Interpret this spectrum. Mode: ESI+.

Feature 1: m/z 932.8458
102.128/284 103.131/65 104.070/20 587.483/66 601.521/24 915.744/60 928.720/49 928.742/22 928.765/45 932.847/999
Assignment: Small ions: 104.070 C4H10NO2+, 102.128 C6H16N+. Elutes at 10.2 min.

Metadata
Source given for the study: Homo sapiens
Data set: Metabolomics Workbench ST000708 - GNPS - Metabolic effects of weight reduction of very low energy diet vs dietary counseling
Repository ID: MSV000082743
